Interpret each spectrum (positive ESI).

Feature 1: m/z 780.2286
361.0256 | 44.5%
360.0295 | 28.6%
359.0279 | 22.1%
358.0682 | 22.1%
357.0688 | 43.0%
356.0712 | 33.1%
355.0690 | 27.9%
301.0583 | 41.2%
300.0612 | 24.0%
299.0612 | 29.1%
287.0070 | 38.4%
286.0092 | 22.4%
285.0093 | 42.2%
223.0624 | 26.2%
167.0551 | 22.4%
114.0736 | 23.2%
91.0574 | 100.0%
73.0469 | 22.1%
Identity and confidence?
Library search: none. Formula: undetermined. RT 11.2 min.

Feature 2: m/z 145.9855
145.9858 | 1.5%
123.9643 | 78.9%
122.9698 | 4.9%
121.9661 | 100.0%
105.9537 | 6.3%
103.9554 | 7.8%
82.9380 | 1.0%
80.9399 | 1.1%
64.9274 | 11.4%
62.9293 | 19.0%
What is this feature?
Likely inorganic or metal-containing ion. Estimated probability 0.80. RT 11.8 min.

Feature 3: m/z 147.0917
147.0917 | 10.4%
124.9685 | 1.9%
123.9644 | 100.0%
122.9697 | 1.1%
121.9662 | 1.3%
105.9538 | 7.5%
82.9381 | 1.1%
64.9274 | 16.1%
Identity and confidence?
Likely inorganic or metal-containing ion. Estimated probability 0.80. RT 11.7 min.

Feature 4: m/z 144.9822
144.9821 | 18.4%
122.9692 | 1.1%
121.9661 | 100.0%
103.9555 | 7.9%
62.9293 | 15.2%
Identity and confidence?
Likely inorganic or metal-containing ion. Estimated probability 0.80. RT 11.1 min.

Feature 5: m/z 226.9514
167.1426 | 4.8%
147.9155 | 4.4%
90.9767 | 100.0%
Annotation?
Reads as salt cluster ion (C3HO4F3Na3+). A better scan would help confirm this. Estimated probability 0.95. RT 11.8 min.

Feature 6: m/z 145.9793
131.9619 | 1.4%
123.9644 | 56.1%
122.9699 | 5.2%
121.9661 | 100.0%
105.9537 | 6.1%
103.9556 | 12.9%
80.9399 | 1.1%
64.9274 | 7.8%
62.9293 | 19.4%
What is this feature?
Likely inorganic or metal-containing ion. Estimated probability 0.80. RT 11.8 min.

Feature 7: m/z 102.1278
102.1277 | 100.0% = C6H16N+ (precursor)
74.0965 | 13.1% = C4H12N+ (C2H4 lost)
72.0808 | 2.1% = C4H10N+ (C2H6 lost)
61.0400 | 2.8%
60.0447 | 10.4%
58.0654 | 3.5% = C3H8N+ (C3H8 lost)
What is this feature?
[M+H]+ of C6H15N, probably Triethylamine, CCN(CC)CC. Likely class: Organonitrogen compounds. Estimated probability 0.82. RT 11.6 min.
Chance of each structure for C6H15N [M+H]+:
Triethylamine, CCN(CC)CC, p=82%
not listed, p=18%

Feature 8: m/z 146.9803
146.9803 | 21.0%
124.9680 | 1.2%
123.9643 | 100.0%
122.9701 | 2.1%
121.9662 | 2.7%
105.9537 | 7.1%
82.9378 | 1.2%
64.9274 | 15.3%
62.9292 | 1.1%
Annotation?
Reads as magnesium adduct ion (MgC2H4N2O2Cl+). Estimated probability 0.69. RT 11.5 min.

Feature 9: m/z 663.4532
551.3262 | 16.9% = C34H48O4P+
540.4371 | 1.5%
496.2680 | 8.4%
495.2655 | 100.0% = C30H40O4P+
440.2072 | 2.4%
439.2030 | 33.0% = C26H32O4P+
418.3581 | 1.4%
383.1397 | 5.2% = C22H24O4P+
238.0337 | 1.4%
77.0468 | 1.2%
59.8954 | 1.2%
57.0700 | 1.9%
Annotation?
[M+H]+ of C42H63O4P, probably Tris(2,4-di-tert-butylphenyl)phosphate, CC(C)(C)c1ccc(OP(=O)(Oc2ccc(C(C)(C)C)cc2C(C)(C)C)Oc2ccc(C(C)(C)C)cc2C(C)(C)C)c(C(C)(C)C)c1. Likely class: Organic phosphoric acids and derivatives. Estimated probability 0.81. RT 11.2 min.
Chance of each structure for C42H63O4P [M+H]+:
Tris(2,4-di-tert-butylphenyl)phosphate, CC(C)(C)c1ccc(OP(=O)(Oc2ccc(C(C)(C)C)cc2C(C)(C)C)Oc2ccc(C(C)(C)C)cc2C(C)(C)C)c(C(C)(C)C)c1, p=81%
not listed, p=19%

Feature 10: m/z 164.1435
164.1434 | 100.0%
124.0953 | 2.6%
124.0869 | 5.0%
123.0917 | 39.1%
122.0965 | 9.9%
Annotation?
Ion formula probably C11H18N+. A better scan would help confirm this. RT 11.0 min.

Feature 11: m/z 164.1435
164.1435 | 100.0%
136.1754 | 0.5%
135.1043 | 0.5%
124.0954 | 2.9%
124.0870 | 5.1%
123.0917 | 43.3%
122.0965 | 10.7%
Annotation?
Ion formula probably C11H18N+. A better scan would help confirm this. RT 11.7 min.

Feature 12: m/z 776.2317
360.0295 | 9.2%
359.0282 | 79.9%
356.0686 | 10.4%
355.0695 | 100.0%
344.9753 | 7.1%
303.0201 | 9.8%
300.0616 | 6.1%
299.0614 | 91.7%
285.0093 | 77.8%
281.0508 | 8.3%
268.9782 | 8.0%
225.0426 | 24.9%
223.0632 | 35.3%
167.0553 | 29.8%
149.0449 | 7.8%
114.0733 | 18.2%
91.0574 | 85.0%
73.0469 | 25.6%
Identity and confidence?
Likely siloxane background ion. Estimated probability 0.95. RT 11.1 min.

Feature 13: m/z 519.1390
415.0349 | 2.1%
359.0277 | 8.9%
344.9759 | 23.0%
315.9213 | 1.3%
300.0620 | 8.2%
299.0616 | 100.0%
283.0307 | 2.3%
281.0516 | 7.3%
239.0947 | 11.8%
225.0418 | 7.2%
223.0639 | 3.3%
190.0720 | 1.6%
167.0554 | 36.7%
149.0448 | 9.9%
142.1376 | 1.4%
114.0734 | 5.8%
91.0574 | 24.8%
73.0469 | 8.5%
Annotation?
Likely siloxane background ion. Estimated probability 0.95. RT 10.9 min.

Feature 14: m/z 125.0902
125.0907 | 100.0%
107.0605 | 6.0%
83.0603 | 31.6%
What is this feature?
Ion formula probably C6H10N3+. What was isolated is the M+1 isotope of that ion. Estimated probability 0.81. RT 11.1 min.

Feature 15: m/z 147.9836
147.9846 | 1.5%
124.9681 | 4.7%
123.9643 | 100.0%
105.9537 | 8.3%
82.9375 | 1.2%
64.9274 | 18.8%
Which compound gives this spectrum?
Likely inorganic or metal-containing ion. Estimated probability 0.80. RT 11.8 min.

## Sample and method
MS platform: Q Exactive
Study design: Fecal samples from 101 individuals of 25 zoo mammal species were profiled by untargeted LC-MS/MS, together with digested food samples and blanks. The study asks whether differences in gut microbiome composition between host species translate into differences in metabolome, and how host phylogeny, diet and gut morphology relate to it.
Method: LC-MS/MS, Q Exactive, DDA
Run type: blank
Study: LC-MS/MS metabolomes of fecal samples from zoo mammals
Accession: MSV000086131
